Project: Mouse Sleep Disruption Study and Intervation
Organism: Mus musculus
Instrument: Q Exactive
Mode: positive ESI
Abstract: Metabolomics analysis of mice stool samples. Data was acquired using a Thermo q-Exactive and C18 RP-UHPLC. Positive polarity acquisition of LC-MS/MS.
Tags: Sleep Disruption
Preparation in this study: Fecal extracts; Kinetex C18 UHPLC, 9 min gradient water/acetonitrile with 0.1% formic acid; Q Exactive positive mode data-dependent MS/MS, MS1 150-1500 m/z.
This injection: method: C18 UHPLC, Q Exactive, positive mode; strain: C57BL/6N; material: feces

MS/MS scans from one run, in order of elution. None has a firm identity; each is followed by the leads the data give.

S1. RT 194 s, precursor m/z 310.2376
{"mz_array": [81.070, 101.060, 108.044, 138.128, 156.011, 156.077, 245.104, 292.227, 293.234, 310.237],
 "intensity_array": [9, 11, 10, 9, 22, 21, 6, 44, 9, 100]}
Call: Best ion formula, uncertain: C18H32NO3+.
Peaks: 310.237: precursor; 293.234: C18H31NO2+•; 292.227: C18H30NO2+ (H2O lost); 138.128: C9H16N+ (C9H16O3 lost); 108.044: C6H6NO+; 101.060: C5H9O2+; 81.070: C6H9+
Ranked candidates for C18H28O3 [M+NH4]+: 6% FA 18:4+1O, CCC=CCC1C(=O)C=CC1CCCCCCCC(=O)O; 94% other

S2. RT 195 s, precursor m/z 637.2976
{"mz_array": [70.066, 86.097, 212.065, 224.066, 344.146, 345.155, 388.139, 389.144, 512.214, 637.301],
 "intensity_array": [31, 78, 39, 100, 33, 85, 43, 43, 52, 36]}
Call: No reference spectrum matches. No confident formula. Small ions: 86.097 C5H12N+, 70.066 C4H8N+. Commonly read as 86.097 (leucine or isoleucine immonium), 70.066 (proline immonium), though other structures fit.

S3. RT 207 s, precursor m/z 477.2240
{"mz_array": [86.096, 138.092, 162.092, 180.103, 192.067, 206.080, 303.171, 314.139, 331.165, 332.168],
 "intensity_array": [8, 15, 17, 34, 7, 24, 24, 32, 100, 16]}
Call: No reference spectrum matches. Formula candidates: C24H33N2O8+ 0.17. Mass differences fit C6H10O4 to 331.165. Small ions: 138.092 C8H12NO+, 86.096 C5H12N+.

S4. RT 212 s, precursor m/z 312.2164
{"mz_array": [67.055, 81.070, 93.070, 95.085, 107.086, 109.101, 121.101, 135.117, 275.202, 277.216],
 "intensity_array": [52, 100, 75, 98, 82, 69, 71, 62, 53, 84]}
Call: Best ion formula, uncertain: C17H30NO4+.
Peaks: 135.117: C10H15+ (C7H15NO4 lost); 121.101: C9H13+ (C8H17NO4 lost); 109.101: C8H13+; 107.086: C8H11+; 95.085: C7H11+; 93.070: C7H9+; 81.070: C6H9+; 67.055: C5H7+

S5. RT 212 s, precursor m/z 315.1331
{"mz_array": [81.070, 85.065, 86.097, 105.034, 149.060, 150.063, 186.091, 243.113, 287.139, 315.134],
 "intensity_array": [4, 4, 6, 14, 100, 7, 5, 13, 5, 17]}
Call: Ion C17H19N2O4+, likely [M+H]+ of C17H18N2O4; structure open.
Peaks: 315.134: precursor; 287.139: C16H19N2O3+ (CO lost); 243.113: C14H15N2O2+ (C3H4O2 lost); 186.091: C12H12NO+ (C5H7NO3 lost); 149.060: C9H9O2+ (C8H10N2O2 lost); 105.034: C7H5O+; 86.097: C5H12N+; 81.070: C6H9+

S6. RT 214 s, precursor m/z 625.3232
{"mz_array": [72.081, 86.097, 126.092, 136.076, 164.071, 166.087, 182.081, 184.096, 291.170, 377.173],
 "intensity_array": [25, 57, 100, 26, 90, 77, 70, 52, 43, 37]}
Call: Best ion formula, uncertain: C33H45N4O8+.
Peaks: 377.173: C19H25N2O6+; 291.170: C16H23N2O3+; 184.096: C9H14NO3+; 182.081: C9H12NO3+; 166.087: C9H12NO2+; 164.071: C9H10NO2+; 136.076: C8H10NO+; 126.092: C7H12NO+; 86.097: C5H12N+; 72.081: C4H10N+

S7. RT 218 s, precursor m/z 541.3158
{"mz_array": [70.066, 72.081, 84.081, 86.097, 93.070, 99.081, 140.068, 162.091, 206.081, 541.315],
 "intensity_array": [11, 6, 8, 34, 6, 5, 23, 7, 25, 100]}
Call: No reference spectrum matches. No confident formula. Small ions: 99.081 C6H11O+, 93.070 C7H9+, 86.097 C5H12N+, 84.081 C5H10N+, 72.081 C4H10N+, 70.066 C4H8N+. Commonly read as 86.097 (leucine or isoleucine immonium), 84.081 (lysine or pipecolate immonium), 70.066 (proline immonium), though other structures fit.

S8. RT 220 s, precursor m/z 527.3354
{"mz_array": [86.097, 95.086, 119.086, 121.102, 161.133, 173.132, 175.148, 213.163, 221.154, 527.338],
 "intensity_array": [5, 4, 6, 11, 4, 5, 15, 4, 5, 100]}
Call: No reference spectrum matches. No confident formula. Small ions: 173.132 C13H17+, 161.133 C12H17+, 121.102 C9H13+, 119.086 C9H11+, 95.086 C7H11+, 86.097 C5H12N+. Commonly read as 86.097 (leucine or isoleucine immonium), though other structures fit.

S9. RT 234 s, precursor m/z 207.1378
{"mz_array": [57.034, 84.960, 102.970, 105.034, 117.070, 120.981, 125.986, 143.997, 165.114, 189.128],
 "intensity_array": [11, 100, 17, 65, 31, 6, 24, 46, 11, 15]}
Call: Ion C13H19O2+, likely [M+H]+ of C13H18O2; structure open. Some main peaks are unassigned, so the spectrum may be mixed.

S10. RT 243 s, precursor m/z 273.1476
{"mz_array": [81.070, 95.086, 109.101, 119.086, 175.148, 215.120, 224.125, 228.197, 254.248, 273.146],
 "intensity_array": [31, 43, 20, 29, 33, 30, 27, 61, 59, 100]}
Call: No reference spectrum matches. No confident formula. Small ions: 119.086 C9H11+, 109.101 C8H13+, 95.086 C7H11+, 81.070 C6H9+.

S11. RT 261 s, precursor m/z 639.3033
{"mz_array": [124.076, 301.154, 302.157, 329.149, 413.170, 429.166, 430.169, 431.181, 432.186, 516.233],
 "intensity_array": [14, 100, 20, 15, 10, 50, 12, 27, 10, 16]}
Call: Best ion formula, uncertain: C28H48NO15+. The selected precursor is its M+1 isotope peak.

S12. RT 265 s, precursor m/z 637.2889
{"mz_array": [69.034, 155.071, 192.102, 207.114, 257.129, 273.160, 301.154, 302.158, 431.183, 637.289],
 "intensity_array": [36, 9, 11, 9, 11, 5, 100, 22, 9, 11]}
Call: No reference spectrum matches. No confident formula. Small ions: 155.071 C8H11O3+, 69.034 C4H5O+.

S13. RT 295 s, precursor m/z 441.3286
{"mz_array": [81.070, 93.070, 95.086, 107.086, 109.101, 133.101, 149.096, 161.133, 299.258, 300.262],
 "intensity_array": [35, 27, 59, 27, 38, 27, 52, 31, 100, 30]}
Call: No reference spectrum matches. No confident formula. Small ions: 161.133 C12H17+, 149.096 C10H13O+, 133.101 C10H13+, 109.101 C8H13+, 107.086 C8H11+, 95.086 C7H11+, 93.070 C7H9+, 81.070 C6H9+.

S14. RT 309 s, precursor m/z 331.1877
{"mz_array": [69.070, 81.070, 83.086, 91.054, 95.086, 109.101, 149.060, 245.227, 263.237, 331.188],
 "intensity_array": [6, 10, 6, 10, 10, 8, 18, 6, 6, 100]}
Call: Ion C18H28NaO4+, likely [M+Na]+ of C18H28O4; structure open.
Peaks: 331.188: precursor; 149.060: C9H9O2+ (C9H19NaO2 lost); 109.101: C8H13+; 95.086: C7H11+; 91.054: C7H7+; 83.086: C6H11+; 81.070: C6H9+; 69.070: C5H9+
